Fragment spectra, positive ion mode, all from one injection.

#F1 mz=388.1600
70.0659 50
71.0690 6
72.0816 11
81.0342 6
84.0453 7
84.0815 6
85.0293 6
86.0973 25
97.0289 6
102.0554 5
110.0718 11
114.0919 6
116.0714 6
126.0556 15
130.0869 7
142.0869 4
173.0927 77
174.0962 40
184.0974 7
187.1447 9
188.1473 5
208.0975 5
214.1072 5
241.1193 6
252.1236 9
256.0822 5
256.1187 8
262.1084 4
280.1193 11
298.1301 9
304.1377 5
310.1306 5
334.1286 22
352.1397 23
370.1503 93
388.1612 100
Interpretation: Tentative composition C17H26NO9+. This scan alone may not settle the call. RT = 344 s.
Annotated peaks: 70.0659 C4H8N+; 72.0816 C4H10N+; 81.0342 C5H5O+; 84.0453 C4H6NO+; 84.0815 C5H10N+; 85.0293 C4H5O2+; 86.0973 C5H12N+; 97.0289 C5H5O2+; 102.0554 C4H8NO2+; 114.0919 C6H12NO+; 116.0714 C5H10NO2+; 126.0556 C6H8NO2+; 130.0869 C6H12NO2+; 142.0869 C7H12NO2+; 184.0974 C9H14NO3+; 208.0975 C11H14NO3+ loss of C6H12O6; 252.1236 C13H18NO4+ loss of C4H8O5; 256.0822 C11H14NO6+ loss of C6H12O3; 256.1187 C12H18NO5+ loss of C5H8O4; 262.1084 C14H16NO4+ loss of C3H10O5; 280.1193 C14H18NO5+ loss of C3H8O4; 298.1301 C14H20NO6+ loss of C3H6O3; 310.1306 C15H20NO6+ loss of C2H6O3; 334.1286 C14H22O9+•; 352.1397 C17H22NO7+ loss of 2 H2O; 370.1503 C17H24NO8+ loss of H2O; 388.1612 precursor

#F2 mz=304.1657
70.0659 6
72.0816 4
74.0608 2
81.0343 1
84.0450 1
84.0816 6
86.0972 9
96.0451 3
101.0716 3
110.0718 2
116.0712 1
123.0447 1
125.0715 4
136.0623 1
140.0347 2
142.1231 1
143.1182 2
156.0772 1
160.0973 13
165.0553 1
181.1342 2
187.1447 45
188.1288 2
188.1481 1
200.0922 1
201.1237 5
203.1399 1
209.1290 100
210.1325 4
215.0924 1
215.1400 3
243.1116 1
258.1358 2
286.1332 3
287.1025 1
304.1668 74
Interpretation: Tentative composition C16H22N3O3+. RT = 344 s.
Annotated peaks: 70.0659 C4H8N+; 84.0816 C5H10N+; 86.0972 C5H12N+; 125.0715 C6H9N2O+ loss of C10H13NO2; 160.0973 C7H14NO3+ loss of C9H8N2; 201.1237 C9H17N2O3+ loss of C7H5N; 209.1290 C11H17N2O2+ loss of C5H5NO; 304.1668 precursor

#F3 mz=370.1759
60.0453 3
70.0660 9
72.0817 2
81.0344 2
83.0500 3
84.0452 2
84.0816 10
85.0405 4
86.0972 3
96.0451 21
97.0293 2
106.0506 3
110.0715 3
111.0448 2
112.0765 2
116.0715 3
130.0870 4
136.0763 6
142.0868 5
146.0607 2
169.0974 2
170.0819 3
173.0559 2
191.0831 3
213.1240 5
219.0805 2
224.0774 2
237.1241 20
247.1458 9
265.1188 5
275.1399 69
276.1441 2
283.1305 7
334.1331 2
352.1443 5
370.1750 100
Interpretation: Ranked ion formulas (unconfirmed): C20H24N3O4+ (95% of fragment height). Top candidate: [M+H]+ of C20H23N3O4. Under C20H24N3O4+: fragment formulas: 275.1399 C15H19N2O3+, 265.1188 C13H17N2O4+, 247.1458 C14H19N2O2+, 237.1241 C12H17N2O3+, 213.1240 C10H17N2O3+, 170.0819 C8H12NO3+, 142.0868 C7H12NO2+, 136.0763 C8H10NO+, 130.0870 C6H12NO2+, 110.0715 C5H8N3+, 96.0451 C5H6NO+, 86.0972 C5H12N+, 85.0405 C3H5N2O+, 84.0816 C5H10N+, 70.0660 C4H8N+, 60.0453 C2H6NO+. RT = 344 s

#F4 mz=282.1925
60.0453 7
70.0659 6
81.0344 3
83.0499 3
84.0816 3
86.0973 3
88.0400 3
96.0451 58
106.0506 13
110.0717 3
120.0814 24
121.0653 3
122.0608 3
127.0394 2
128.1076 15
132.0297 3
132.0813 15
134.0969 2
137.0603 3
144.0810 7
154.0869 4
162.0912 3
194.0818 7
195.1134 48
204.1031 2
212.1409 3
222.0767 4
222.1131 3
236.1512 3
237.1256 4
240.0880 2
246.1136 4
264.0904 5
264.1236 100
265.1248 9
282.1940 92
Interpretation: Small ions: 144.0810 C10H10N+, 106.0506 C3H8NO3+, 70.0659 C4H8N+, 60.0453 C2H6NO+. RT = 344 s

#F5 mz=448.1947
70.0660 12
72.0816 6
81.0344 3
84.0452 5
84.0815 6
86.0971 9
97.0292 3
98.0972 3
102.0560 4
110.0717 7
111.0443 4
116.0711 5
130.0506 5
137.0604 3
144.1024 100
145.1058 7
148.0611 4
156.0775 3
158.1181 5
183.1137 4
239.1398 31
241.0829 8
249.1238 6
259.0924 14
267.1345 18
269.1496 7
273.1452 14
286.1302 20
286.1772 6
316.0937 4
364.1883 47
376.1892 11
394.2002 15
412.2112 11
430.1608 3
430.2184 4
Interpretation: Small ions: 158.1181 C8H16NO2+, 144.1024 C7H14NO2+, 116.0711 C5H10NO2+, 110.0717 C5H8N3+, 86.0971 C5H12N+, 84.0815 C5H10N+, 84.0452 C4H6NO+, 72.0816 C4H10N+, 70.0660 C4H8N+. RT = 344 s

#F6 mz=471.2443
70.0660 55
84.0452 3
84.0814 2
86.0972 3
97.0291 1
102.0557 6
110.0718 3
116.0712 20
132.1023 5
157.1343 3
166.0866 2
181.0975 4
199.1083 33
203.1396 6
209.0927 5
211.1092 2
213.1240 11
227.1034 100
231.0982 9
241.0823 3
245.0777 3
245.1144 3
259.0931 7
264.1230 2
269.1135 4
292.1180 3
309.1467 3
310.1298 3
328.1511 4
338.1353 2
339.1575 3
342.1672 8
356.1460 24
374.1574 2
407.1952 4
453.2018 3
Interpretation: Small ions: 116.0712 C5H10NO2+, 102.0557 C4H8NO2+, 70.0660 C4H8N+. Ranked ion formulas (unconfirmed): C21H35N4O8+ (100% of fragment height). RT = 344 s

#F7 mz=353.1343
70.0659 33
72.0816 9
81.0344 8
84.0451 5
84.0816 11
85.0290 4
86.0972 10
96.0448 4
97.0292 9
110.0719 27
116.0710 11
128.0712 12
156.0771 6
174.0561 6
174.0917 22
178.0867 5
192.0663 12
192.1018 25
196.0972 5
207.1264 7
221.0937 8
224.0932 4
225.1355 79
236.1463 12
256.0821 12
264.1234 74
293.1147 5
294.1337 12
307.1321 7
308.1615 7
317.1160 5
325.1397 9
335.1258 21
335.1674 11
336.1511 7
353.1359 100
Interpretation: Tentative composition C16H21N2O7+. This spectrum alone may not be enough to confirm it. RT = 344 s.
Annotated peaks: 70.0659 C4H8N+; 72.0816 C4H10N+; 81.0344 C5H5O+; 84.0451 C4H6NO+; 84.0816 C5H10N+; 85.0290 C4H5O2+; 86.0972 C5H12N+; 96.0448 C5H6NO+; 97.0292 C5H5O2+; 116.0710 C5H10NO2+; 128.0712 C6H10NO2+; 174.0561 C10H8NO2+ loss of C6H13NO5; 174.0917 C11H12NO+ loss of C5H9NO6; 178.0867 C10H12NO2+ loss of C6H9NO5; 192.0663 C10H10NO3+ loss of C6H11NO4; 196.0972 C10H14NO3+ loss of C6H7NO4; 221.0937 C11H13N2O3+ loss of C5H8O4; 224.0932 C11H14NO4+ loss of C5H7NO3; 256.0821 C11H14NO6+ loss of C5H7NO; 264.1234 C14H18NO4+ loss of C2H3NO3; 293.1147 C14H17N2O5+ loss of C2H4O2; 294.1337 C15H20NO5+ loss of CHNO2; 325.1397 C15H21N2O6+ loss of CO; 335.1258 C16H19N2O6+ loss of H2O; 353.1359 precursor

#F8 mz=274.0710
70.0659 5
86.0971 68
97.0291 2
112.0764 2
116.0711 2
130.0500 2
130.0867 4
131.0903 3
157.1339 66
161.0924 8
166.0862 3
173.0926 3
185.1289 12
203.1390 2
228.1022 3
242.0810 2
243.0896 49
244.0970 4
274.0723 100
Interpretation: Small ions: 130.0867 C6H12NO2+, 86.0971 C5H12N+, 70.0659 C4H8N+. RT = 344 s

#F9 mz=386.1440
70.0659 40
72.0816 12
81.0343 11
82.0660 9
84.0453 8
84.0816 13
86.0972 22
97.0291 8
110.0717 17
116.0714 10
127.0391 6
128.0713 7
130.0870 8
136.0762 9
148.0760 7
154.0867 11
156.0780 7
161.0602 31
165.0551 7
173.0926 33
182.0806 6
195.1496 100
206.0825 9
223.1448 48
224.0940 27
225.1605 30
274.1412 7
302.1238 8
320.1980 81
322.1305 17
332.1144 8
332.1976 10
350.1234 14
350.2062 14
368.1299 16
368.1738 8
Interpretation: Precursor loses 2 H2O to 350.1234, CH2O2 + H2O to 322.1305. Small ions: 173.0926 C7H13N2O3+, 154.0867 C8H12NO2+, 136.0762 C8H10NO+, 130.0870 C6H12NO2+, 128.0713 C6H10NO2+, 116.0714 C5H10NO2+, 110.0717 C5H8N3+, 97.0291 C5H5O2+, 86.0972 C5H12N+, 84.0816 C5H10N+, 84.0453 C4H6NO+, 82.0660 C5H8N+, 81.0343 C5H5O+, 72.0816 C4H10N+, 70.0659 C4H8N+. RT = 345 s

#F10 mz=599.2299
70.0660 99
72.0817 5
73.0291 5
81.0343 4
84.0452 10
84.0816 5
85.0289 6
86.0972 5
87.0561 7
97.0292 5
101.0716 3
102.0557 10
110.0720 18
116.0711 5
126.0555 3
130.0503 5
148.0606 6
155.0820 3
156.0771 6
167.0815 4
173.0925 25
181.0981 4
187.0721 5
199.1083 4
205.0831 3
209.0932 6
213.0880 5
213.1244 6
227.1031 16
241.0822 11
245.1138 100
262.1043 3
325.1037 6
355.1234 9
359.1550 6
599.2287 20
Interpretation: Small ions: 173.0925 C7H13N2O3+, 156.0771 C6H10N3O2+, 116.0711 C5H10NO2+, 110.0720 C5H8N3+, 102.0557 C4H8NO2+, 97.0292 C5H5O2+, 87.0561 C3H7N2O+, 86.0972 C5H12N+, 85.0289 C4H5O2+, 84.0816 C5H10N+, 84.0452 C4H6NO+, 73.0291 C3H5O2+, 70.0660 C4H8N+. RT = 345 s

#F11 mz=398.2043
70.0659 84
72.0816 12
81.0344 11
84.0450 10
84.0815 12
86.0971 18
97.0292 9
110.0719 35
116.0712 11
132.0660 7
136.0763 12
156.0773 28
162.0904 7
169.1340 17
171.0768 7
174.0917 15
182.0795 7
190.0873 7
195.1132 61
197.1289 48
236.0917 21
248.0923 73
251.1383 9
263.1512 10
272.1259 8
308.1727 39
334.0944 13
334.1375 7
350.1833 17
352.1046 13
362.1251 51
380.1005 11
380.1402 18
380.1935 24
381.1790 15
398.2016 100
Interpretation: Precursor loses NH3 to 381.1790. Small ions: 171.0768 C7H11N2O3+, 156.0773 C6H10N3O2+, 136.0763 C8H10NO+, 132.0660 C5H10NO3+, 116.0712 C5H10NO2+, 110.0719 C5H8N3+, 97.0292 C5H5O2+, 86.0971 C5H12N+, 84.0815 C5H10N+, 84.0450 C4H6NO+, 81.0344 C5H5O+, 72.0816 C4H10N+, 70.0659 C4H8N+. Ranked ion formulas (unconfirmed): C17H28N5O6+ (82% of fragment height). RT = 345 s

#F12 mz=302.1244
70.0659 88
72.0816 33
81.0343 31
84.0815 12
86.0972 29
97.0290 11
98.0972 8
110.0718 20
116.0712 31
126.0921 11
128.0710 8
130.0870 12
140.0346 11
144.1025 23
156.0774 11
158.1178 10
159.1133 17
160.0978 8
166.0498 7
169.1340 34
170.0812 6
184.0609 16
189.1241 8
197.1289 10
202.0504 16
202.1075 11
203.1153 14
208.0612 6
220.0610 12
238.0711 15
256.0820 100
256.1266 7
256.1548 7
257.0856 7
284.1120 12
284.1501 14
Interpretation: Tentative composition C13H20NO7+. RT = 345 s.
Annotated peaks: 70.0659 C4H8N+; 72.0816 C4H10N+; 81.0343 C5H5O+; 84.0815 C5H10N+; 86.0972 C5H12N+; 97.0290 C5H5O2+; 98.0972 C6H12N+; 116.0712 C5H10NO2+ loss of C8H10O5; 126.0921 C7H12NO+ loss of C6H8O6; 128.0710 C6H10NO2+ loss of C7H10O5; 130.0870 C6H12NO2+ loss of C7H8O5; 140.0346 C6H6NO3+ loss of C7H14O4; 144.1025 C7H14NO2+ loss of C6H6O5; 158.1178 C8H16NO2+ loss of C5H4O5; 160.0978 C7H14NO3+ loss of C6H6O4; 166.0498 C8H8NO3+ loss of C5H12O4; 170.0812 C8H12NO3+ loss of C5H8O4; 184.0609 C8H10NO4+ loss of C5H10O3; 202.0504 C11H8NO3+ loss of C2H12O4; 202.1075 C9H16NO4+ loss of C4H4O3; 208.0612 C10H10NO4+ loss of C3H10O3; 220.0610 C11H10NO4+ loss of C2H10O3; 238.0711 C11H12NO5+ loss of C2H8O2; 256.0820 C11H14NO6+ loss of C2H6O

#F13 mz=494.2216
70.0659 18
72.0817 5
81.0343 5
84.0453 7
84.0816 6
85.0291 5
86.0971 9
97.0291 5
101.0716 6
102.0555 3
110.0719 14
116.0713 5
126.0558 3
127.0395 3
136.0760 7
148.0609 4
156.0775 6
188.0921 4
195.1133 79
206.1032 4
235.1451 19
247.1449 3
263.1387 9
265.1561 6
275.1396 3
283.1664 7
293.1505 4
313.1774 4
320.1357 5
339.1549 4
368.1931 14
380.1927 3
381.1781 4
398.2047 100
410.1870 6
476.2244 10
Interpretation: Small ions: 156.0775 C6H10N3O2+, 136.0760 C8H10NO+, 110.0719 C5H8N3+, 101.0716 C4H9N2O+, 86.0971 C5H12N+, 84.0816 C5H10N+, 84.0453 C4H6NO+, 72.0817 C4H10N+, 70.0659 C4H8N+. RT = 345 s

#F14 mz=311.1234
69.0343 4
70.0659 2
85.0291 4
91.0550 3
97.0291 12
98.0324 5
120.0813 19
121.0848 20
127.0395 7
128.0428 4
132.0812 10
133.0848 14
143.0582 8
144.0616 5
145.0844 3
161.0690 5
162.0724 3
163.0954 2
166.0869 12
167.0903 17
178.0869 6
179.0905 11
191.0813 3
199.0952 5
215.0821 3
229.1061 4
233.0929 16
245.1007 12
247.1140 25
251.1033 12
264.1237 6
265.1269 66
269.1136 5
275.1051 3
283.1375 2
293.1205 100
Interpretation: Tentative composition C14H19N2O6+. This spectrum alone may not be enough to confirm it. RT = 345 s

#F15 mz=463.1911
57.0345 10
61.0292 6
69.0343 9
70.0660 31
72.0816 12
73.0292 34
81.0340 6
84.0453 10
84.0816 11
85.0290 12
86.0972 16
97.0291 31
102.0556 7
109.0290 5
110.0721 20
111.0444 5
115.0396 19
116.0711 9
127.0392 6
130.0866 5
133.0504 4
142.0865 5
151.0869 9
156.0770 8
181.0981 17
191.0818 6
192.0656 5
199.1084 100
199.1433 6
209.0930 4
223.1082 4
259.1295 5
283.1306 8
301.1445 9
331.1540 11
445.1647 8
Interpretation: Tentative composition C19H31N2O11+. RT = 345 s.
Annotated peaks: 57.0345 C3H5O+; 61.0292 C2H5O2+; 69.0343 C4H5O+; 70.0660 C4H8N+; 72.0816 C4H10N+; 73.0292 C3H5O2+; 81.0340 C5H5O+; 84.0453 C4H6NO+; 84.0816 C5H10N+; 85.0290 C4H5O2+; 86.0972 C5H12N+; 97.0291 C5H5O2+; 102.0556 C4H8NO2+; 109.0290 C6H5O2+; 111.0444 C6H7O2+; 115.0396 C5H7O3+; 116.0711 C5H10NO2+; 127.0392 C6H7O3+; 130.0866 C6H12NO2+; 133.0504 C5H9O4+; 142.0865 C7H12NO2+; 151.0869 C8H11N2O+; 181.0981 C9H13N2O2+; 191.0818 C10H11N2O2+; 192.0656 C10H10NO3+; 199.1084 C9H15N2O3+; 209.0930 C10H13N2O3+; 223.1082 C11H15N2O3+; 259.1295 C11H19N2O5+; 283.1306 C13H19N2O5+ loss of C6H12O6; 301.1445 C18H21O4+ loss of CH10N2O7

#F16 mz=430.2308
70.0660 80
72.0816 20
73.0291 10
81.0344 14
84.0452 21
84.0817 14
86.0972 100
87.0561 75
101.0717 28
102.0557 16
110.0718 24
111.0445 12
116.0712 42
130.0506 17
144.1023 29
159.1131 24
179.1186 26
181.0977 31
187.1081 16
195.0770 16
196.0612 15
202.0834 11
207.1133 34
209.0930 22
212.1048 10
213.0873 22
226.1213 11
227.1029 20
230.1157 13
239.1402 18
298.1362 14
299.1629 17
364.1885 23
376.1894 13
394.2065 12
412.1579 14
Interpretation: Small ions: 144.1023 C7H14NO2+, 130.0506 C5H8NO3+, 116.0712 C5H10NO2+, 111.0445 C6H7O2+, 110.0718 C5H8N3+, 102.0557 C4H8NO2+, 101.0717 C4H9N2O+, 87.0561 C3H7N2O+, 86.0972 C5H12N+, 84.0817 C5H10N+, 84.0452 C4H6NO+, 81.0344 C5H5O+, 73.0291 C3H5O2+, 72.0816 C4H10N+, 70.0660 C4H8N+. Ranked ion formulas (unconfirmed): C21H33N3NaO5+ (100% of fragment height). RT = 345 s

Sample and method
Source given for the study: cereal vinegar sediment (food)
Acquired on: Q Exactive HF-X
Run details: method: positive mode, HSS T3, Q Exactive HF-X; material: cereal vinegar sediment; extract: 80% methanol
Title: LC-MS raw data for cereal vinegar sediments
Keywords: cereal vinegar sediment, LC-MS
